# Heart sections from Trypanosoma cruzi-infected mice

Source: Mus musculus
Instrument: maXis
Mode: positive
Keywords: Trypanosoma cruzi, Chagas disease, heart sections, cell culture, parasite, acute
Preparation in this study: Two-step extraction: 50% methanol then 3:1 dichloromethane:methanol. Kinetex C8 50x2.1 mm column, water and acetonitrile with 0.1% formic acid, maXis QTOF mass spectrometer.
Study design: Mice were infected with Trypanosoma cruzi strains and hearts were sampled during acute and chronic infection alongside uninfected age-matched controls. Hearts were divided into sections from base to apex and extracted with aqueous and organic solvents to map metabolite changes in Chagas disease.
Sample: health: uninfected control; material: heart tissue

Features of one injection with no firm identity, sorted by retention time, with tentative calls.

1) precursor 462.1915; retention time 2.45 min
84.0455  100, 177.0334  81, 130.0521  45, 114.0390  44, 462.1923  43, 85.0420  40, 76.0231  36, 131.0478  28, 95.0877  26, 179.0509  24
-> Ion C19H32N3O8S+, likely [M+H]+ of C19H31N3O8S; structure open. Class: Carboxylic acids and derivatives.
Chance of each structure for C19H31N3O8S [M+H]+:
- CCCCCC1OC(=O)CC1SCC(NC(=O)CCC(N)C(=O)O)C(=O)NCC(=O)O (in silico) 0.08
- CCCCC=CC(CC(=O)O)SCC(NC(=O)CCC(N)C(=O)O)C(=O)NCC(=O)O (in silico) 0.03
- other 0.89
Peak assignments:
- 76.0231 C2H6NS+
- 84.0455 C4H6NO+
- 95.0877 C7H11+
- 114.0390 C5H8NS+
- 130.0521 C5H8NO3+
- 131.0478 C4H7N2O3+
- 177.0334 C5H9N2O3S+
- 462.1923 C19H32N3O8S+ precursor

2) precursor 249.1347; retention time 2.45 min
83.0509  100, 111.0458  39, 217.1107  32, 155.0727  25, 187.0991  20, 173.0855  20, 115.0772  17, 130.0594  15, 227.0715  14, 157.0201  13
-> Best ion formula, uncertain: C11H21O6+. A better scan would help confirm this.
Chance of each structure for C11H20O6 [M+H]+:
- 6-O-[2-(2-hydroxyethoxy)ethyl] 1-O-methyl hexanedioate, COC(=O)CCCCC(=O)OCCOCCO (in silico) 0.07
- CCOC1(C)OC2C(C)OC(OC)C(O)C2O1 0.04
- other 0.89
Peak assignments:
- 83.0509 C5H7O+ loss of C6H14O5
- 111.0458 C6H7O2+ loss of C5H14O4
- 115.0772 C6H11O2+ loss of C5H10O4
- 155.0727 C8H11O3+ loss of C3H10O3
- 187.0991 C9H15O4+ loss of C2H6O2
- 217.1107 C10H17O5+ loss of CH4O

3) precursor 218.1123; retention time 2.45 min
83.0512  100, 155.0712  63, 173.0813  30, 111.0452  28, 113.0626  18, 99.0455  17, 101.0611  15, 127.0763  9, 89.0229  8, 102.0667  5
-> Fragments with one fitting formula: 89.0229 C3H5O3+.

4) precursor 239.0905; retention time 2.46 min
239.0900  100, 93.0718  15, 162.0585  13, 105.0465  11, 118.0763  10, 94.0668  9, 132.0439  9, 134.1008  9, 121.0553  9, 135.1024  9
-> Best ion formula, uncertain: C10H16NaO5+. Another ion of the same compound would help confirm this.

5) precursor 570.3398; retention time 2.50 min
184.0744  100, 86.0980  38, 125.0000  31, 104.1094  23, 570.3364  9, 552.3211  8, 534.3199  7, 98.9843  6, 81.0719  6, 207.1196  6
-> Fragments with one fitting formula: 104.1094 C5H14NO+, 86.0980 C5H12N+, 81.0719 C6H9+. Possible markers: 104.1094 (choline).

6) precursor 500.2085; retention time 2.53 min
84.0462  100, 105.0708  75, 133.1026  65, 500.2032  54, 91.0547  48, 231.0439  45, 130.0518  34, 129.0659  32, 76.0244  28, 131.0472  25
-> Fragments with one fitting formula: 133.1026 C10H13+, 130.0518 C5H8NO3+, 105.0708 C8H9+, 84.0462 C4H6NO+. Possible markers: 84.0462 (glutamate or glutamine fragment).

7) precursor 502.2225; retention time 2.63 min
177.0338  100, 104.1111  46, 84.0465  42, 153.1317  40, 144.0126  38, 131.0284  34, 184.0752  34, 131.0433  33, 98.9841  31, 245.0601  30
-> Fragments with one fitting formula: 84.0465 C4H6NO+. Possible markers: 84.0465 (glutamate or glutamine fragment).

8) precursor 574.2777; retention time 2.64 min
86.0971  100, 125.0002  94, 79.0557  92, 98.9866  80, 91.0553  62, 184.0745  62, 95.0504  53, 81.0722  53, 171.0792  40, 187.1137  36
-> Fragments with one fitting formula: 91.0553 C7H7+, 86.0971 C5H12N+, 79.0557 C6H7+. Possible markers: 91.0553 (benzyl or tropylium).

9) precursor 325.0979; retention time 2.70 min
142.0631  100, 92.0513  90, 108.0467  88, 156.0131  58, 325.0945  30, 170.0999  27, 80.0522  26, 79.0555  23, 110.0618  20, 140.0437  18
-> [M+H]+ of C13H16N4O4S; a weak lead is CCOc1ncnc(NS(=O)(=O)c2ccc(N)cc2)c1OC or something close to it. Class: Benzene and substituted derivatives.
Chance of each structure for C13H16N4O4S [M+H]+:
- CCOc1ncnc(NS(=O)(=O)c2ccc(N)cc2)c1OC 0.18
- CCOc1cc(NS(=O)(=O)c2ccc(N)cc2)nc(OC)n1 (in silico) 0.08
- CCOc1nc(NS(=O)(=O)c2ccc(N)cc2)cc(OC)n1 (in silico) 0.03
- other 0.71
Peak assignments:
- 79.0555 C6H7+
- 92.0513 C6H6N+
- 108.0467 C6H6NO+
- 110.0618 C6H8NO+
- 142.0631 C5H8N3O2+ loss of C8H9NO2S
- 156.0131 C6H6NO2S+ loss of C7H11N3O2

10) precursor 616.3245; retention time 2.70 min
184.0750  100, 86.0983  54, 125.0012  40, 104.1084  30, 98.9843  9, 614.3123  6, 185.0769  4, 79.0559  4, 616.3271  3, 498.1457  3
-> Tentatively the lipid LPC 22:6;O3 (C30H50NO10P, [M+H]+).
Peak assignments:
- 86.0983 C5H12N+
- 98.9843 H4O4P+
- 104.1084 C5H14NO+
- 125.0012 C2H6O4P+
- 184.0750 C5H15NO4P+
- 616.3271 C30H51NO10P+ precursor

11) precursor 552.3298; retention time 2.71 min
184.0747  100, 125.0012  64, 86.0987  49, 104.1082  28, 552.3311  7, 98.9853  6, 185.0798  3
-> Tentatively the lipid PC 18:1;O (C26H50NO9P, [M+H]+).
Peak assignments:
- 98.9853 H4O4P+
- 104.1082 C5H14NO+
- 125.0012 C2H6O4P+
- 184.0747 C5H15NO4P+
- 552.3311 C26H51NO9P+ precursor

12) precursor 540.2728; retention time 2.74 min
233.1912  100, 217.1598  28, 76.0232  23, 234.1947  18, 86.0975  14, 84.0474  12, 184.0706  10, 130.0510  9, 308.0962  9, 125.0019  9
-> Ion C26H42N3O7S+, likely [M+H]+ of C26H41N3O7S; structure open. Class: Carboxylic acids and derivatives.
Peak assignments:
- 76.0232 C2H6NS+
- 86.0975 C5H12N+
- 130.0510 C5H8NO3+
- 217.1598 C15H21O+
- 233.1912 C16H25O+

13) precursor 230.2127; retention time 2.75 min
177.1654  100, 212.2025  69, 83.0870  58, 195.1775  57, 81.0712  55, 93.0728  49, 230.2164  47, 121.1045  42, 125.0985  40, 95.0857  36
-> Ion C13H28NO2+, likely [M+H]+ of C13H27NO2; structure open.
Chance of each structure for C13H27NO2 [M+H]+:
- NC(=O)CCCCCCCCCCCCO (in silico) 0.07
- 13-amino-tridecanoic acid, NCCCCCCCCCCCCC(=O)O 0.05
- 12-aminotridecanoic acid, CC(N)CCCCCCCCCCC(=O)O 0.05
- other 0.83
Peak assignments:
- 81.0712 C6H9+ loss of C7H19NO2
- 83.0870 C6H11+ loss of C7H17NO2
- 95.0857 C7H11+ loss of C6H17NO2
- 125.0985 C8H13O+ loss of C5H15NO
- 177.1654 C13H21+ loss of 2 H2O + NH3
- 195.1775 C13H23O+ loss of H2O + NH3
- 212.2025 C13H26NO+ loss of H2O
- 230.2164 C13H28NO2+ precursor

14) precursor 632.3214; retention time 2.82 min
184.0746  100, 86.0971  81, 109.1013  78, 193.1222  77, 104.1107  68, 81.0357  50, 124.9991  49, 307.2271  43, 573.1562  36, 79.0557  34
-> Fragments with one fitting formula: 86.0971 C5H12N+, 79.0557 C6H7+.

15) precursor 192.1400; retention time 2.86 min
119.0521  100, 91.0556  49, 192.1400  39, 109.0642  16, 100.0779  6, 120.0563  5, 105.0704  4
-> Composition C12H18NO+; not identified further. A better scan would help confirm this.

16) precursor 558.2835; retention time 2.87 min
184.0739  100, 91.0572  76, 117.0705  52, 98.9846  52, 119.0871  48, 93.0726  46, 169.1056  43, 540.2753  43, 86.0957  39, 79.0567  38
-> Losses from the precursor: H2O to 540.2753. Fragments with one fitting formula: 119.0871 C9H11+.

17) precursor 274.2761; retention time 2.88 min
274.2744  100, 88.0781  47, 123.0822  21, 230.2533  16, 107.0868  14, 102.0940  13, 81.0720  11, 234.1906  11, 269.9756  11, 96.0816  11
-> Composition C16H36NO2+; not identified further. A better scan would help confirm this.

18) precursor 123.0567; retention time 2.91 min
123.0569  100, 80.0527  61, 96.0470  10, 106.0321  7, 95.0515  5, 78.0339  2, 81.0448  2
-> Losses from the precursor: NH3 to 106.0321, HCN to 96.0470, HNCO to 80.0527.

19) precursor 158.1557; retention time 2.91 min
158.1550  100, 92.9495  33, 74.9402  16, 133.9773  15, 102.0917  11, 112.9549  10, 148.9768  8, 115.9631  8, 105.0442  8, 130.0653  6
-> Best ion formula, uncertain: C9H20NO+. A better scan would help confirm this.

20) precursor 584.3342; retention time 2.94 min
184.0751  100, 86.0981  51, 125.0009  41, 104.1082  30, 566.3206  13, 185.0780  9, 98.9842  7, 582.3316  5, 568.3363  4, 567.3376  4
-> Tentatively the lipid LPC 22:6;O (C30H50NO8P, [M+H]+).
Peak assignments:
- 86.0981 C5H12N+
- 98.9842 H4O4P+
- 104.1082 C5H14NO+
- 125.0009 C2H6O4P+
- 184.0751 C5H15NO4P+

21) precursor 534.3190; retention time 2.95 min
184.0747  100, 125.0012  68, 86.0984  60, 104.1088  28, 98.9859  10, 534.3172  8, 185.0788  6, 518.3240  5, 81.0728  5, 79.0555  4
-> Tentatively the lipid PC 18:2 (C26H48NO8P, [M+H]+).
Peak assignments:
- 86.0984 C5H12N+
- 98.9859 H4O4P+
- 104.1088 C5H14NO+
- 125.0012 C2H6O4P+
- 184.0747 C5H15NO4P+

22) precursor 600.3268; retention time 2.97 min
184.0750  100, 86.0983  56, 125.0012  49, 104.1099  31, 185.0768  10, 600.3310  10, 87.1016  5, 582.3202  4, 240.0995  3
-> Ion C30H51NO9P+, likely [M+H]+ of C30H50NO9P; structure open. Class: Glycerophospholipids.
Peak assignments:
- 86.0983 C5H12N+
- 125.0012 C2H6O4P+
- 184.0750 C5H15NO4P+
- 582.3202 C30H49NO8P+ loss of H2O
- 600.3310 C30H51NO9P+ precursor

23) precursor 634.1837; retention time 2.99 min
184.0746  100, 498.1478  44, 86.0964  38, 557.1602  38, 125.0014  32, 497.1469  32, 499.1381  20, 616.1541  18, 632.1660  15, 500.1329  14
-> Fragments with one fitting formula: 86.0964 C5H12N+.

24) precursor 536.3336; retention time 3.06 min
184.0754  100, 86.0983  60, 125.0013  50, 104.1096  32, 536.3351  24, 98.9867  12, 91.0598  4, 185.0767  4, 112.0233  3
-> Ion C26H51NO8P+, likely [M+H]+ of C26H50NO8P; structure open. Class: Glycerophospholipids.
Peak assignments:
- 86.0983 C5H12N+
- 125.0013 C2H6O4P+
- 184.0754 C5H15NO4P+
- 536.3351 C26H51NO8P+ precursor

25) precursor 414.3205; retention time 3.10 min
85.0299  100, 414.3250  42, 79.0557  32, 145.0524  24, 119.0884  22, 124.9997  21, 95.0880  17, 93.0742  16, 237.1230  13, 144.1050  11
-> Ion C23H44NO5+, likely [M+H]+ of C23H43NO5; structure open. A better scan would help confirm this.
Peak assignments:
- 79.0557 C6H7+
- 85.0299 C4H5O2+
- 414.3250 C23H44NO5+ precursor

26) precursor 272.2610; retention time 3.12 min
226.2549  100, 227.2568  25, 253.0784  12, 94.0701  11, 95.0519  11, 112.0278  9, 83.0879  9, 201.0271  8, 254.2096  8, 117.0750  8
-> Composition C16H34NO2+; not identified further. A better scan would help confirm this.
Peak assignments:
- 226.2549 C15H32N+ loss of CH2O2

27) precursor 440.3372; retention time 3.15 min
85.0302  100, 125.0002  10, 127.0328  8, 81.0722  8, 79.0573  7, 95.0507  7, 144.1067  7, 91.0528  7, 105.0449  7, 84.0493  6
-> Best ion formula, uncertain: C25H46NO5+.
Peak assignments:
- 85.0302 C4H5O2+
- 95.0507 C6H7O+

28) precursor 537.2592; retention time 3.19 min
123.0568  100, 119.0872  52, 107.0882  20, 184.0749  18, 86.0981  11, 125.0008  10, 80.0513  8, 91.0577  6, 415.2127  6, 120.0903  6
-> Fragments with one fitting formula: 119.0872 C9H11+, 86.0981 C5H12N+, 80.0513 C5H6N+.

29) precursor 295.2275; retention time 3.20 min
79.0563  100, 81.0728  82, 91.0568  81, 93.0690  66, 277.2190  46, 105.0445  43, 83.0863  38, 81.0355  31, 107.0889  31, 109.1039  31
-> Composition C18H31O3+; not identified further. A better scan would help confirm this. Some main peaks are unassigned, so the spectrum may be mixed.

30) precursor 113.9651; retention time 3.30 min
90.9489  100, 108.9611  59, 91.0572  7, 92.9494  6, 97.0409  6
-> Likely iron adduct ion: FeC2H4NO+. A better scan would help confirm this.
